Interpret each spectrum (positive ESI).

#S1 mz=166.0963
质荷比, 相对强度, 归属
166.0985, 100, precursor
124.0862, 49, C6H10N3+
102.9695, 12, 
125.0885, 7, 
124.0168, 7, 
125.1050, 6, 
155.0394, 5, 
163.0182, 5, 
123.0774, 5, 
84.9451, 4, 
84.9604, 3, 
142.9862, 3, 
151.0142, 3, 
148.0907, 3, 
120.0780, 3, 
Annotation: Ion C8H12N3O+, likely [M+H]+ of C8H11N3O; structure open. A better scan would help confirm this. Estimated probability 0.87. Eluted at 375 s.
Possible structures for C8H11N3O [M+H]+ (probability): 0.30 N-(4,6-dimethylpyrimidin-2-yl)acetamide, CC(=O)Nc1nc(C)cc(C)n1 | 0.70 something else

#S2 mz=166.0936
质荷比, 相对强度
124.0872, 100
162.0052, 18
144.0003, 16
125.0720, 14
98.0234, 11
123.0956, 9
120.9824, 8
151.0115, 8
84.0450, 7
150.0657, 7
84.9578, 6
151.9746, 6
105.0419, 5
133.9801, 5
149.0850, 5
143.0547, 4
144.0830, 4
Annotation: No confident match or formula. Eluted at 376 s.

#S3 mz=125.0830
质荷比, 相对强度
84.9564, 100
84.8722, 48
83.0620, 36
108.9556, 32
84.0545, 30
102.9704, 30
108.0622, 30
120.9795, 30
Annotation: Tentative composition C5H9N4+. A better scan would help confirm this. Eluted at 382 s.

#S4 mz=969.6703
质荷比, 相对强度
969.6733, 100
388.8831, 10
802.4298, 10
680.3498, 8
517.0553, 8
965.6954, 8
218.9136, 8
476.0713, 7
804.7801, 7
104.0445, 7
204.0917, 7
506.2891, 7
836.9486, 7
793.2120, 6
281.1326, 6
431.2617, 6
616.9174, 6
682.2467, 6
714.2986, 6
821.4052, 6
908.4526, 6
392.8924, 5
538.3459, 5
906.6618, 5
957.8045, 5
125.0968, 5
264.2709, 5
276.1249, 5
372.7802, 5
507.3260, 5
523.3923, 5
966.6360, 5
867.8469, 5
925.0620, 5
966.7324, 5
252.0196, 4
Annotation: Composition C48H98NaO17+; not identified further. Another ion of the same compound would help confirm this. Eluted at 386 s.

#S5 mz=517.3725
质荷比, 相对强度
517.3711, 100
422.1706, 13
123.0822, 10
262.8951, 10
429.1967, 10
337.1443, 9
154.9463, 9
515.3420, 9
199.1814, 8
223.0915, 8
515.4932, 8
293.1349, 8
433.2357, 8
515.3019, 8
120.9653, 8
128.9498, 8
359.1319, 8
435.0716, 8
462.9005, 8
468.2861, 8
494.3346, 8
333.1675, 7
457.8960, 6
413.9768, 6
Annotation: Tentative composition C26H54NaO8+. Another ion of the same compound would help confirm this. Eluted at 389 s.

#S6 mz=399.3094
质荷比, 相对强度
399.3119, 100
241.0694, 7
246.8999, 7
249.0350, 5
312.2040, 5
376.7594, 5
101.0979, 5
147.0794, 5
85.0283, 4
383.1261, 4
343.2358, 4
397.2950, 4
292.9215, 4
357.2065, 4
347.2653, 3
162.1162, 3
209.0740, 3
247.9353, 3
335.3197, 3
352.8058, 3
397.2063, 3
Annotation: Tentative composition C21H44NaO5+. Another ion of the same compound would help confirm this. Eluted at 392 s.

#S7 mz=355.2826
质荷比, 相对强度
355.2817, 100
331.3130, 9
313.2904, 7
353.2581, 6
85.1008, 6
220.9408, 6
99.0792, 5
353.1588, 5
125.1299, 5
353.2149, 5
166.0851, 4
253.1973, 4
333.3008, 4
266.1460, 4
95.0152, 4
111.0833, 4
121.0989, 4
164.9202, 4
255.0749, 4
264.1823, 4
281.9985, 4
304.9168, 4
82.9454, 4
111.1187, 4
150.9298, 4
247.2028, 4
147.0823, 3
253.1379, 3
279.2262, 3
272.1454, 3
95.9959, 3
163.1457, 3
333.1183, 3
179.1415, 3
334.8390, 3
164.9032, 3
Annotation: Tentative composition C21H39O4+. A better scan would help confirm this. Eluted at 394 s.

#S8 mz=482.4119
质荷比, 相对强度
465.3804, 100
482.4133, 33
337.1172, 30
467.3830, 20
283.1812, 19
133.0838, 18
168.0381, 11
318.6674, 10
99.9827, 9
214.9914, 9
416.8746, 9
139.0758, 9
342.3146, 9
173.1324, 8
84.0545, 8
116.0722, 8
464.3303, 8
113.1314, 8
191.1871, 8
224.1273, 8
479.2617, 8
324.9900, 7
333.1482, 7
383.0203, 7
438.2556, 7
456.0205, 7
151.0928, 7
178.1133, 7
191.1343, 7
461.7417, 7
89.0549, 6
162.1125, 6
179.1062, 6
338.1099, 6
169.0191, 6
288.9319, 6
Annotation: Fragments with one fitting formula: 173.1324 C13H17+, 113.1314 C8H17+, 84.0545 C3H6N3+. Eluted at 396 s.

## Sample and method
Mass spectrometer: impact
Sample metadata: run type: blank; method: C18 reverse phase, ESI positive, Maxis Impact HD
Project: Malawi Legume Study
Repository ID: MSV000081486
